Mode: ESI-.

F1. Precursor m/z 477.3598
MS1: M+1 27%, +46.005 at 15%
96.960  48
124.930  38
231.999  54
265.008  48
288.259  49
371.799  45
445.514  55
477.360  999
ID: Ion formula probably C29H49O5-. This ion alone may not settle the call. Eluted at 2.4 min. CE 35.

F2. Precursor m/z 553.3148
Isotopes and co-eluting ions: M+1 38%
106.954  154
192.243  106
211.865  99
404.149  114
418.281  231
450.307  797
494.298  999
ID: Ion formula probably C33H45O7-. A better scan would help confirm this. Some main peaks are unassigned, so the spectrum may be mixed. Eluted at 2.3 min. CE 35.

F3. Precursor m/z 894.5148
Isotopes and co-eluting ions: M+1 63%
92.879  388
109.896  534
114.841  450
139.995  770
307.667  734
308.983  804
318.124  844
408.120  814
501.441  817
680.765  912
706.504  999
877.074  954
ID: Ion formula probably C41H71F3N7O11-. This ion alone may not settle the call. Eluted at 2.3 min. CE 35.

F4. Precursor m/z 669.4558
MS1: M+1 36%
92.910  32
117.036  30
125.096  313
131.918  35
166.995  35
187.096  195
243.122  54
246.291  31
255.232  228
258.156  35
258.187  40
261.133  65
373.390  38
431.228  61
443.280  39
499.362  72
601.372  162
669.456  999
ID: Ion formula probably C37H65O10-. Eluted at 2.4 min. CE 35.
Peak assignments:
- 117.036 C8H5O-
- 125.096 C8H13O-
- 187.096 C9H15O4-
- 243.122 C12H19O5-
- 255.232 C16H31O2-
- 261.133 C12H21O6-
- 431.228 C21H35O9-
- 499.362 C28H51O7- (C9H14O3 lost)
- 669.456 C37H65O10- (precursor)

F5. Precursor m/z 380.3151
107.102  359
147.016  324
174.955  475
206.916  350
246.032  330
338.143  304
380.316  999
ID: The ion is C23H42NO3-. A better scan would help confirm this. Some main peaks are unassigned, so the spectrum may be mixed. The spectrum may be mixed. Eluted at 2.4 min. CE 35.

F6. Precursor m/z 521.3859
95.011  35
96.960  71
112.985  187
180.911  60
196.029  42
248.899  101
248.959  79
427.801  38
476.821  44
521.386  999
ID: Ion formula probably C31H53O6-. This ion alone may not settle the call. The spectrum may be mixed. Eluted at 2.3 min. CE 35.

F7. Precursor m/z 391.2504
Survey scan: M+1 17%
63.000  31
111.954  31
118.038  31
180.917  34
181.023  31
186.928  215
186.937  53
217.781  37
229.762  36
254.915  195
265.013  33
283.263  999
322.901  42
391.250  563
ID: C20H39O5S-; most likely C20H40O5S as [M-H]-. No structure assigned. Eluted at 2.3 min. CE 35.
Peak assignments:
- 283.263 C18H35O2- (C2H4O3S lost)
- 391.250 C20H39O5S- (precursor)
Chance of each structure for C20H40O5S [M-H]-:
- 2-octadecanoyloxyethanesulfonic acid, CCCCCCCCCCCCCCCCCC(=O)OCCS(=O)(=O)O: 31%
- something else: 69%

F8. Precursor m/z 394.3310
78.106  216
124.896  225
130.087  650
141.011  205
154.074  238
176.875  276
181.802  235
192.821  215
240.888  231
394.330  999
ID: The ion is C24H44NO3-. A better scan would help confirm this. Some main peaks are unassigned, so the spectrum may be mixed. The spectrum may be mixed. Eluted at 2.4 min. CE 35.

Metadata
Source: Homo sapiens
Mass spectrometer: Obitrap ID-X Tribrid
Time: 834 days post-mortem
Material: tibial bone
Clinical group: deceased body donor
Method: HILIC, negative ESI, metabolomics
Decomposition stage: Skeletonised
Data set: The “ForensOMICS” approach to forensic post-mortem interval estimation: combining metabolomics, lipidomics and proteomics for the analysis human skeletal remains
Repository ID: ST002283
